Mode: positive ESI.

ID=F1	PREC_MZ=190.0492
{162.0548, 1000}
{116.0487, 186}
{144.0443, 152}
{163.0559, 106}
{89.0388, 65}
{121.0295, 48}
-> [M+H]+ of C10H7NO3, probably Kynurenic acid, O=C(O)c1cc(=O)c2ccccc2[nH]1. Likely class: Quinolines and derivatives. (p = 0.79). Observed at 1.4 min.
Assigned peaks: m/z 89.0388 C7H5+; m/z 116.0487 C8H6N+ loss of C2H2O3; m/z 144.0443 C9H6NO+ loss of CH2O2; m/z 162.0548 C9H8NO2+ loss of CO
Chance of each structure for C10H7NO3 [M+H]+: Kynurenic acid, O=C(O)c1cc(=O)c2ccccc2[nH]1: 79%; 8-hydroxy-2-quinolinecarboxylic acid, O=C(O)c1ccc2cccc(O)c2n1: 5%; something else: 16%

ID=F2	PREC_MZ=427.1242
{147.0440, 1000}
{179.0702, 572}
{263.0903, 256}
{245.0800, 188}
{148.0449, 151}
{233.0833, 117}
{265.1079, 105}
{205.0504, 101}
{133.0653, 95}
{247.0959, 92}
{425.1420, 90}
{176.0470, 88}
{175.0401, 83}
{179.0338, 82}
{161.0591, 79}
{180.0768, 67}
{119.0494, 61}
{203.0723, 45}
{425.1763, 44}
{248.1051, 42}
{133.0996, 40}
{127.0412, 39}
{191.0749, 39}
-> Best ion formula, uncertain: C19H23O11+. (p = 0.74). Observed at 3.3 min.
Assigned peaks: m/z 119.0494 C8H7O+; m/z 133.0653 C9H9O+; m/z 147.0440 C9H7O2+; m/z 161.0591 C10H9O2+; m/z 179.0338 C9H7O4+; m/z 179.0702 C10H11O3+; m/z 205.0504 C11H9O4+; m/z 245.0800 C14H13O4+; m/z 247.0959 C14H15O4+; m/z 263.0903 C14H15O5+; m/z 265.1079 C14H17O5+

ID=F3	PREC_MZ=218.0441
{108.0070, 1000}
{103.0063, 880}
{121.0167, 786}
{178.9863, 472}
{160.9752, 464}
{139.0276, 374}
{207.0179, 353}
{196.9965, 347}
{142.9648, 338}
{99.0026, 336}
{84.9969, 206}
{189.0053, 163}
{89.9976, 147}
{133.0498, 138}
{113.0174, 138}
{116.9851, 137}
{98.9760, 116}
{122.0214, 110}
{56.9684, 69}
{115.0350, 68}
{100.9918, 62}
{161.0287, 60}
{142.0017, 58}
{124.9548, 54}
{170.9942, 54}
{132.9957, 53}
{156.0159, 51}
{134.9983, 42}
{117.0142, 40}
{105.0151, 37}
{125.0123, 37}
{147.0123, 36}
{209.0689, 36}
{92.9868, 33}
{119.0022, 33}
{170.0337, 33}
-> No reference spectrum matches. No confident formula. Observed at 0.9 min.

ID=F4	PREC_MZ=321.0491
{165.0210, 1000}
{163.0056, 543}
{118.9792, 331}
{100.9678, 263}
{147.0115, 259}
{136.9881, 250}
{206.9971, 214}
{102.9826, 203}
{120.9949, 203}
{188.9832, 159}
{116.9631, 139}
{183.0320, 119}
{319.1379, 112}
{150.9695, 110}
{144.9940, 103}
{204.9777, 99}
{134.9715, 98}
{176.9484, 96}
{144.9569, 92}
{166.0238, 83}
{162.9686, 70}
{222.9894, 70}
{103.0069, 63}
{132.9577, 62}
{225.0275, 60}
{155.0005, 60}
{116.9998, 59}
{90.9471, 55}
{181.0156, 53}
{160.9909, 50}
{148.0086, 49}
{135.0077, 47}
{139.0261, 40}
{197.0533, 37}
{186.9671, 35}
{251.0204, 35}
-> Reads as iron adduct ion (FeC8H17N4O6+). (p = 0.82). Observed at 0.9 min.

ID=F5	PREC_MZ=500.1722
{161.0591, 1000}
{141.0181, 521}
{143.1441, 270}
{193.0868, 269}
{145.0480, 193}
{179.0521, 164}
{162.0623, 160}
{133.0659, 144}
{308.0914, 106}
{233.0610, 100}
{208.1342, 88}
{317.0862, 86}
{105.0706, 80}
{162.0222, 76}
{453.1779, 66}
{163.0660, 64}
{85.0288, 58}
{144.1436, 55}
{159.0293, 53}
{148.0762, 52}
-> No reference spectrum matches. No confident formula. Low-mass fragments fit 105.0706 C8H9+, 85.0288 C4H5O2+. Observed at 3.6 min.

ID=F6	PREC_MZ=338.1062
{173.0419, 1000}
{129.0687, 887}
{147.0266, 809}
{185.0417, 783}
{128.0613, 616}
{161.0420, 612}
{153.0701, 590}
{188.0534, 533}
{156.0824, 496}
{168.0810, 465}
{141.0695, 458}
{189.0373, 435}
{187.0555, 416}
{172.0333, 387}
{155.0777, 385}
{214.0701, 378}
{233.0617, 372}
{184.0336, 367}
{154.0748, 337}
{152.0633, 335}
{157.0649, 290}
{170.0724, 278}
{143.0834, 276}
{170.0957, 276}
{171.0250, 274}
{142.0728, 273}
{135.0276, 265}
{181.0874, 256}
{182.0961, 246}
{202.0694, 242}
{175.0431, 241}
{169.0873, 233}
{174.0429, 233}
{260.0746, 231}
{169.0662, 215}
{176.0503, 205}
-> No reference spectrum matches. No confident formula. Neutral losses: C8H13NO5 to 135.0276. Low-mass fragments fit 170.0957 C12H12N+, 141.0695 C11H9+. Observed at 3.3 min.

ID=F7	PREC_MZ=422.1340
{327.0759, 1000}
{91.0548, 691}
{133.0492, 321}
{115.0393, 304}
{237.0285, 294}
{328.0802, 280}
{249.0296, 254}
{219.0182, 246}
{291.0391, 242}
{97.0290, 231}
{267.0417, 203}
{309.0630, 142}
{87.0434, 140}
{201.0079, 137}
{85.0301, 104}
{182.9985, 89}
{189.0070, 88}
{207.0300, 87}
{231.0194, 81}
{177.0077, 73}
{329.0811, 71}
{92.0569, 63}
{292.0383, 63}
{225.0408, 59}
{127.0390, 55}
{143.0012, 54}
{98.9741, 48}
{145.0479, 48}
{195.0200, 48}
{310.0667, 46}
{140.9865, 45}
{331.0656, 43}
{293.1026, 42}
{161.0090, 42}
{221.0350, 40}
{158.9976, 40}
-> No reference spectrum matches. No confident formula. Low-mass fragments fit 127.0390 C6H7O3+, 115.0393 C5H7O3+, 97.0290 C5H5O2+, 91.0548 C7H7+, 87.0434 C4H7O2+. Observed at 3.0 min.

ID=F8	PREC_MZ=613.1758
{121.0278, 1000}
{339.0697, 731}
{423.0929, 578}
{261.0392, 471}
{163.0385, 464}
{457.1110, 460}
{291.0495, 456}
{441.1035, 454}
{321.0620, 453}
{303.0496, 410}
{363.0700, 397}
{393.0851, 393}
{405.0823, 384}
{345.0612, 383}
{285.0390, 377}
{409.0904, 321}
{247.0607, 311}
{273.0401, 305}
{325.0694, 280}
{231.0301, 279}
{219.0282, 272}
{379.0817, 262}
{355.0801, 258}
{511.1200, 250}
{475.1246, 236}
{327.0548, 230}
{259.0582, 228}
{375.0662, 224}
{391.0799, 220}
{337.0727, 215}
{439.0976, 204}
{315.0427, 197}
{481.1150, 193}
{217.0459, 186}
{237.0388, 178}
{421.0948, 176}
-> Tentatively O=C(CC(=O)c1c(O)c(C2OC(CO)C(O)C(O)C2O)c(O)c(C2OC(CO)C(O)C(O)C2O)c1O)c1ccc(O)cc1 or a related isomer (C27H32O16, [M+H]+). (p = 0.52). Observed at 2.9 min.
Assigned peaks: m/z 121.0278 C7H5O2+; m/z 163.0385 C9H7O3+; m/z 219.0282 C11H7O5+; m/z 237.0388 C11H9O6+; m/z 247.0607 C13H11O5+; m/z 261.0392 C13H9O6+; m/z 273.0401 C14H9O6+; m/z 285.0390 C15H9O6+; m/z 291.0495 C14H11O7+; m/z 303.0496 C15H11O7+; m/z 321.0620 C15H13O8+; m/z 325.0694 C18H13O6+; m/z 327.0548 C10H15O12+; m/z 339.0697 C15H15O9+; m/z 345.0612 C17H13O8+; m/z 355.0801 C19H15O7+; m/z 363.0700 C17H15O9+; m/z 405.0823 C19H17O10+; m/z 423.0929 C19H19O11+; m/z 441.1035 C19H21O12+; m/z 475.1246 C23H23O11+; m/z 481.1150 C25H21O10+
Chance of each structure for C27H32O16 [M+H]+: O=C(CC(=O)c1c(O)c(C2OC(CO)C(O)C(O)C2O)c(O)c(C2OC(CO)C(O)C(O)C2O)c1O)c1ccc(O)cc1: 41%; O=C1CC(O)(c2ccc(O)cc2)Oc2c1c(O)c(C1OC(CO)C(O)C(O)C1O)c(O)c2C1OC(CO)C(O)C(O)C1O: 14%; something else: 45%

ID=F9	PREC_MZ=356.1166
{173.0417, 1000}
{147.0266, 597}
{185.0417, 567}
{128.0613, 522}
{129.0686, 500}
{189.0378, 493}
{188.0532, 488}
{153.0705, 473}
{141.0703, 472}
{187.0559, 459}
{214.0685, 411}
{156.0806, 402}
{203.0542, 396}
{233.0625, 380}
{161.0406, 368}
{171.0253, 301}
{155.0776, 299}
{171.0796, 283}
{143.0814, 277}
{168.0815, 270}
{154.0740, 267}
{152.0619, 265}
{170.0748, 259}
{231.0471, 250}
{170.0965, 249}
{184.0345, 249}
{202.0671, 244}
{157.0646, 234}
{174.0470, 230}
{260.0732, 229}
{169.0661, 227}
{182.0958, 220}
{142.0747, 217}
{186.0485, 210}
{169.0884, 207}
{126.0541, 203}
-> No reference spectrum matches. No confident formula. Low-mass fragments fit 170.0965 C12H12N+, 168.0815 C12H10N+, 156.0806 C11H10N+, 153.0705 C12H9+, 143.0814 C6H11N2O2+, 141.0703 C11H9+. Observed at 3.3 min.

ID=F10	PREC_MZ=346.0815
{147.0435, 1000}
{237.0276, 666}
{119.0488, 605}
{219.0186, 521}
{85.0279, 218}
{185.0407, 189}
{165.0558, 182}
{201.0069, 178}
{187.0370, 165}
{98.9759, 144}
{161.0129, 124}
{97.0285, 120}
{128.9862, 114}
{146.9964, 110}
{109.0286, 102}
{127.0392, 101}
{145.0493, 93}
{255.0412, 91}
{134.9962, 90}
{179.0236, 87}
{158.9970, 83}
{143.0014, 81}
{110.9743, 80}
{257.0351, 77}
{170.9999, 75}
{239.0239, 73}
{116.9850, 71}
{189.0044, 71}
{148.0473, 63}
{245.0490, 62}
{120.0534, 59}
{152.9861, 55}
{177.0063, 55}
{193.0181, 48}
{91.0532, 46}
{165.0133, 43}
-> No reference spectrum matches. Tentative formulas, best first: C10H22NO8P2+ 0.60. Assuming C10H22NO8P2+: main product ions: 257.0351 C7H15O6P2+, 239.0239 C7H13O5P2+, 237.0276 C4H15O7P2+, 219.0186 C4H13O6P2+, 201.0069 C4H11O5P2+, 193.0181 C6H11O3P2+, 179.0236 C2H13O5P2+, 161.0129 C2H11O4P2+, 158.9970 C2H9O4P2+, 152.9861 C3H7O3P2+, 147.0435 C9H7O2+, 146.9964 CH9O4P2+, 145.0493 C6H9O4+, 143.0014 C2H9O3P2+, 128.9862 CH7O3P2+, 127.0392 C6H7O3+, 119.0488 C8H7O+, 109.0286 C6H5O2+, 97.0285 C5H5O2+, 91.0532 C7H7+, 85.0279 C4H5O2+. Observed at 3.4 min.

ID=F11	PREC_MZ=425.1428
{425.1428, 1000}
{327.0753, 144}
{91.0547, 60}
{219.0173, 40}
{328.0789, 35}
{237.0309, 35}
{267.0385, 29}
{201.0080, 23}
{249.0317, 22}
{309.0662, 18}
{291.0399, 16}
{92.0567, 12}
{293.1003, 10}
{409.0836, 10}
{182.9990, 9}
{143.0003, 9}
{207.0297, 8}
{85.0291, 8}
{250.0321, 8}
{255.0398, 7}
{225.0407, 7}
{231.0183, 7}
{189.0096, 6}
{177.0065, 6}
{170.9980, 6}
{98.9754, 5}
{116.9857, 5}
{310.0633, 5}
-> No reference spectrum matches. No confident formula. Low-mass fragments fit 91.0547 C7H7+, 85.0291 C4H5O2+. Observed at 3.0 min.

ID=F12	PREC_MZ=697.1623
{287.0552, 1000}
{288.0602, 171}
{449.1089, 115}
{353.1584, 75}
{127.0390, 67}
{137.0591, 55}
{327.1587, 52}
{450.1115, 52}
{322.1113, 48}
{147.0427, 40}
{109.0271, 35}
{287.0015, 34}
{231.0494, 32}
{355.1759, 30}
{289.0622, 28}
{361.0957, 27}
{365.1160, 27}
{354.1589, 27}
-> C30H33O19+; most likely C30H32O19 as [M+H]+. No structure assigned. Likely class: Flavonoids. (p = 0.81). Observed at 3.5 min.
Assigned peaks: m/z 127.0390 C6H7O3+; m/z 137.0591 C8H9O2+; m/z 287.0552 C15H11O6+; m/z 327.1587 C20H23O4+; m/z 353.1584 C18H25O7+; m/z 449.1089 C21H21O11+

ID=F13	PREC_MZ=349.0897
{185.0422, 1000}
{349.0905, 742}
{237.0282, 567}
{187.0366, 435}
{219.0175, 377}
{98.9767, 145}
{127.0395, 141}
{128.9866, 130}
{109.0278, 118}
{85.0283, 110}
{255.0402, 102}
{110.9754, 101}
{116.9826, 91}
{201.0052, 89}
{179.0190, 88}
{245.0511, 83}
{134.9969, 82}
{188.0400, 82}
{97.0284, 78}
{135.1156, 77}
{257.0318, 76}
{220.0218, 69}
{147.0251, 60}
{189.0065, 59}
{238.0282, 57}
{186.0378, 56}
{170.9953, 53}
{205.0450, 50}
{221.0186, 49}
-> Tentatively O=C(O)C=Cc1ccccc1OC1OC(CO)C(O)C(O)C1O or a related isomer (C15H18O8, [M+Na]+). (p = 0.56). Observed at 3.3 min.
Assigned peaks: m/z 85.0283 C4H5O2+; m/z 97.0284 C5H5O2+; m/z 109.0278 C6H5O2+; m/z 116.9826 C3HO5+; m/z 127.0395 C6H7O3+; m/z 179.0190 C5H7O7+; m/z 185.0422 C6H10NaO5+; m/z 187.0366 C9H8NaO3+; m/z 349.0905 C15H18NaO8+ precursor
Chance of each structure for C15H18O8 [M+Na]+: O=C(O)C=Cc1ccccc1OC1OC(CO)C(O)C(O)C1O: 10%; O=C(O)C=Cc1ccc(OC2OC(CO)C(O)C(O)C2O)cc1: 5%; O=C(C=C(O)c1ccccc1)OC1OC(CO)C(O)C(O)C1O: 5%; something else: 80%

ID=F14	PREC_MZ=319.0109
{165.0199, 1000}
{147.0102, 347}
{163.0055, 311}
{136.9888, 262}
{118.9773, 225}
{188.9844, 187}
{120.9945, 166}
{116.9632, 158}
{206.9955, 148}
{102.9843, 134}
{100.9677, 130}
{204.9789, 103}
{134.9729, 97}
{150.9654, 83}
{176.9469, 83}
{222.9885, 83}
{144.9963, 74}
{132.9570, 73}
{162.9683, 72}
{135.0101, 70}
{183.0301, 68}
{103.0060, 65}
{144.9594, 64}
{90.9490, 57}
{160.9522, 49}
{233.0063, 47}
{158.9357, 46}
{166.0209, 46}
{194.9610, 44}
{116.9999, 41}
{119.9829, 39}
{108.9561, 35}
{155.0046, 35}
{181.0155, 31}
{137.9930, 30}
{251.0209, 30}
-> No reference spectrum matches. Tentative formulas, best first: C9H14NaO7P2+ 0.25. Observed at 0.9 min.

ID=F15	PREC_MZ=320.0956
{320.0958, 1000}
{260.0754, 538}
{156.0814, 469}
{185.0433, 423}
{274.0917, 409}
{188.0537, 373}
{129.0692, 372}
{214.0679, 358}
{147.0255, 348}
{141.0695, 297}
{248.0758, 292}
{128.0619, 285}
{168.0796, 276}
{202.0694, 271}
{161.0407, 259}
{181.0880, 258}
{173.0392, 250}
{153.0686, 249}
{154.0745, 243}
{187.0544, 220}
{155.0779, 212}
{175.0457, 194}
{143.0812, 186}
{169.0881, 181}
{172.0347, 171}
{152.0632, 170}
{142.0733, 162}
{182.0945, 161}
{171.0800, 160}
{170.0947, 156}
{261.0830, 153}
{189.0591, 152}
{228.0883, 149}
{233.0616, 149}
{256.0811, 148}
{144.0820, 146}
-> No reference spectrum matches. No confident formula. Neutral losses: C5H8O4 to 188.0537. Low-mass fragments fit 156.0814 C11H10N+, 143.0812 C6H11N2O2+, 141.0695 C11H9+, 129.0692 C10H9+. Observed at 3.3 min.

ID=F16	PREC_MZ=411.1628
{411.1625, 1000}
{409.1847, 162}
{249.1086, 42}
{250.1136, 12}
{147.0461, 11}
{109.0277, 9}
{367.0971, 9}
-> C18H28NaO9+; most likely C18H28O9 as [M+Na]+. No structure assigned. Observed at 3.2 min.

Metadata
Source given for the study: food metagenome
Mass spectrometer: maXis
Preparation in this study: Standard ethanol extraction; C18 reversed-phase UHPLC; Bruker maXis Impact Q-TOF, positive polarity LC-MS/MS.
Extract: ethanol
Method: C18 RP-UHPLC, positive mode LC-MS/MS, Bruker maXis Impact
Material: curly parsley
Project: GFOP - Food - Plate2 fruit vegetable
